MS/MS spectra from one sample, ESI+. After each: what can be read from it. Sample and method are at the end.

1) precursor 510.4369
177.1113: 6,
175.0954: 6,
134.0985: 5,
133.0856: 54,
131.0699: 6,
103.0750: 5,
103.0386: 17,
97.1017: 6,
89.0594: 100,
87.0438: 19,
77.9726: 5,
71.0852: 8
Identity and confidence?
Fragments: 103.0386 C4H7O3+, 87.0438 C4H7O2+. Tentatively CCCCCCCCCCCCCCCOCCOCCOCCOCCOCCOCCO or a related isomer (C27H56O7, [M+NH4]+). Retention 15.9 min.
Chance of each structure for C27H56O7 [M+NH4]+: 0.68 CCCCCCCCCCCCCCCOCCOCCOCCOCCOCCOCCO; 0.32 none of these

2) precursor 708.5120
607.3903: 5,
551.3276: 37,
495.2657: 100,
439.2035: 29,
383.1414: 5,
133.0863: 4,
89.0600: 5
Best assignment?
Ranked ion formulas (unconfirmed): C44H71NO4P+, score 0.14. Retention 16.2 min.

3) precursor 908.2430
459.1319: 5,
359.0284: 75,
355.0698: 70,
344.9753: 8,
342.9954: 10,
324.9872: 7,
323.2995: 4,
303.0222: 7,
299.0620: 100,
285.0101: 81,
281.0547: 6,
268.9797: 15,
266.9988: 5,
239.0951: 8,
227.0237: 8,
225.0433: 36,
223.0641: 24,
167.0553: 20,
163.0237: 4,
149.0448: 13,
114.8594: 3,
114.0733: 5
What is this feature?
Reads as siloxane background ion. Retention 16.3 min.

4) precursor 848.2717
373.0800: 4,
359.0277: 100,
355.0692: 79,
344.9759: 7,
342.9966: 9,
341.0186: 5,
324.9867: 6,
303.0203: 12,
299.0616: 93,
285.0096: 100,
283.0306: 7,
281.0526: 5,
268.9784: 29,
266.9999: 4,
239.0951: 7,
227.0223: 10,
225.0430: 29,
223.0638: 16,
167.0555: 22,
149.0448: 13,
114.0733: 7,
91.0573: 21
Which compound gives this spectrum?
Reads as siloxane background ion. Retention 16.4 min.

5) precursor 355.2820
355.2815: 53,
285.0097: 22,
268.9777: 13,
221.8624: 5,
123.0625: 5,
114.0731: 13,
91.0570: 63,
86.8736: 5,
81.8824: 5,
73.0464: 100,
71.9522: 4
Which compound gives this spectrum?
Reads as siloxane background ion. Retention 16.4 min.

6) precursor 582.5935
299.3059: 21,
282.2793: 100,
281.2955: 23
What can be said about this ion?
Assigned ions: 299.3059 C18H39N2O+, 282.2793 C18H36NO+, 281.2955 C18H37N2+. Best ion formula, uncertain: C36H76N3O2+. Retention 16.5 min.
Chance of each structure for C36H72N2O2 [M+NH4]+: 0.43 N-[2-(hexadecanoylamino)ethyl]octadecanamide, CCCCCCCCCCCCCCCCCC(=O)NCCNC(=O)CCCCCCCCCCCCCCC; 0.57 none of these

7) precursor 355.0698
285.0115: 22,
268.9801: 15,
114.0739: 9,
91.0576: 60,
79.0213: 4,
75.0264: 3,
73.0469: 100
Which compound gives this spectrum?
Reads as siloxane background ion. Retention 16.7 min.

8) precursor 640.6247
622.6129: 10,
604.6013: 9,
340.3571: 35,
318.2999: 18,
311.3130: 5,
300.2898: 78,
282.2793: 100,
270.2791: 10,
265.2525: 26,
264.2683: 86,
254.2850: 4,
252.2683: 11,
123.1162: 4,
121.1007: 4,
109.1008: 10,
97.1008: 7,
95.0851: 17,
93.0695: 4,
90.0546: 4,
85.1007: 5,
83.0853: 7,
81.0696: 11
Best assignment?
Peaks explained: 300.2898 C18H38NO2+, 282.2793 C18H36NO+, 264.2683 C18H34N+. Likely the lipid Cer 40:0;O3 (C40H81NO4, [M+H]+). Retention 16.8 min.

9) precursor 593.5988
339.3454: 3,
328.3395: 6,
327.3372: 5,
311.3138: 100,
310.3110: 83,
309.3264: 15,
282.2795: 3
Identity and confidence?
Best ion formula, uncertain: C38H77N2O2+. This spectrum alone may not be enough to confirm it. Much of the strong signal is not assigned to this ion. Retention 16.8 min.

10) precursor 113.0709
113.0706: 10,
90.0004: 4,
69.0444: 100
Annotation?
Tentatively OCCn1ccnc1 or a related isomer (C5H8N2O, [M+H]+). Class: Azoles. Retention 16.8 min.
Chance of each structure for C5H8N2O [M+H]+: 0.36 OCCn1ccnc1; 0.64 none of these

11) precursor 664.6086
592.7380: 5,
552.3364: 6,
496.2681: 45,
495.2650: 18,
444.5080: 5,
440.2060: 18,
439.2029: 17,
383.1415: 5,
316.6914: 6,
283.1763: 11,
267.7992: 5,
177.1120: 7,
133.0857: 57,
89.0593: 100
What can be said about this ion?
Unknown. Retention 17.0 min.

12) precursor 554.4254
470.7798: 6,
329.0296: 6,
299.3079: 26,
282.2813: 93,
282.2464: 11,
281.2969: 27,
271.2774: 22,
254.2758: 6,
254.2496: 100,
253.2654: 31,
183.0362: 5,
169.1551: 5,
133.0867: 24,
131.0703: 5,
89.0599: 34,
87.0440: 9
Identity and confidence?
Not annotated. Retention 17.0 min.

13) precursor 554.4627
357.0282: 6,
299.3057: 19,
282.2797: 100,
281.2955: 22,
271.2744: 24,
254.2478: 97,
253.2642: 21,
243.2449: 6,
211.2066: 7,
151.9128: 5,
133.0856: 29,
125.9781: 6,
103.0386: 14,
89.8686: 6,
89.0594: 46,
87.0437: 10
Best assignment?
Fragments: 254.2478 C16H32NO+, 103.0386 C4H7O3+, 87.0437 C4H7O2+. The ion is C29H64NO8+. Retention 17.0 min.

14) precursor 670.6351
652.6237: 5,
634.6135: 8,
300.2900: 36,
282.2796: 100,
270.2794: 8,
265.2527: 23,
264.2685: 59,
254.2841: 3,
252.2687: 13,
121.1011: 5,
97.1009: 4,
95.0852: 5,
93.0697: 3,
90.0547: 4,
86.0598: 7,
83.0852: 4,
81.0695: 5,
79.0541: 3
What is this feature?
Peaks explained: 300.2900 C18H38NO2+, 265.2527 C18H33O+, 264.2685 C18H34N+, 252.2687 C17H34N+. The ion is C41H84NO5+. Retention 17.1 min.

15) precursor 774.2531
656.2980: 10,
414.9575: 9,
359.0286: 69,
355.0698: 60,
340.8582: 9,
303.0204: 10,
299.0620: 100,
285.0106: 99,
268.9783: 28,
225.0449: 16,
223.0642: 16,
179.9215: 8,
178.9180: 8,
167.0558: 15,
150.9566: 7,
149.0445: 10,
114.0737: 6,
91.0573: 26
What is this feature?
Reads as siloxane background ion. Retention 17.3 min.

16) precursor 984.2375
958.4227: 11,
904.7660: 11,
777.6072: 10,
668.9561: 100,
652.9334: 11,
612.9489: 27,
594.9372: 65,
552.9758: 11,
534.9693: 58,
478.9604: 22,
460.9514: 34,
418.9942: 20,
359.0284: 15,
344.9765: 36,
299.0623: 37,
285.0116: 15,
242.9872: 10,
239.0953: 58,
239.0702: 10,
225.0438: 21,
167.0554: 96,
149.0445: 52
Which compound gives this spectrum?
Reads as siloxane background ion. Retention 17.8 min.

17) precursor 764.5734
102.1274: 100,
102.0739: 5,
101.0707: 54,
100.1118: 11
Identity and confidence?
No annotation. Retention 17.9 min.

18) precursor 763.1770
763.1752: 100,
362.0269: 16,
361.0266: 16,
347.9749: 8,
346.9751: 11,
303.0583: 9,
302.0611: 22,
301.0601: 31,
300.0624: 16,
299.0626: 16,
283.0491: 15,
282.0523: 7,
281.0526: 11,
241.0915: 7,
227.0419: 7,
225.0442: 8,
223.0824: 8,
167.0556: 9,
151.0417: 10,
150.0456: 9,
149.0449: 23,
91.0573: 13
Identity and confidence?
No confident match or formula. Retention 18.4 min.

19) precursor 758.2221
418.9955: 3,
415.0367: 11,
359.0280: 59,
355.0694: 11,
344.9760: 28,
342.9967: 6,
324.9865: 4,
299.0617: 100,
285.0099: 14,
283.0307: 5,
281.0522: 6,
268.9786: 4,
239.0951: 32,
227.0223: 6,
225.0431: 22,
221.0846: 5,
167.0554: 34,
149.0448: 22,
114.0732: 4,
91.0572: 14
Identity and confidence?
Reads as siloxane background ion. Retention 18.4 min.

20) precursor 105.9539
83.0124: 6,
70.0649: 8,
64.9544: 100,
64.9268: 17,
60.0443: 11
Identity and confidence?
Reads as inorganic or metal-containing ion. Retention 18.5 min.

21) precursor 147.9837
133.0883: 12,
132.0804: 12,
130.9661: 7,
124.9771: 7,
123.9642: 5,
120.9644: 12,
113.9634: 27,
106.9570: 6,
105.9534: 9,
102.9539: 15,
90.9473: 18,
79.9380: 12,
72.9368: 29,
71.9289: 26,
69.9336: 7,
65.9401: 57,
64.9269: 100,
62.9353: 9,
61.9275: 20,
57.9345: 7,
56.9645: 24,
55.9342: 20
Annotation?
Reads as inorganic or metal-containing ion. Retention 18.5 min.

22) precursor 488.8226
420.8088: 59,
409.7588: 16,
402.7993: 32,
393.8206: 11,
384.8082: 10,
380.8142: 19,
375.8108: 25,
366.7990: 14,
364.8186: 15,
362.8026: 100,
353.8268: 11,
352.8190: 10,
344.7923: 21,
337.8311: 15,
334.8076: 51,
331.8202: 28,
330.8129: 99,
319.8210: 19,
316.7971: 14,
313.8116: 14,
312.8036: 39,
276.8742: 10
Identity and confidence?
Reads as inorganic or metal-containing ion. Retention 18.5 min.

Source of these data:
Method: Orbitrap ID-X, LC-MS/MS
Run type: blank
Title: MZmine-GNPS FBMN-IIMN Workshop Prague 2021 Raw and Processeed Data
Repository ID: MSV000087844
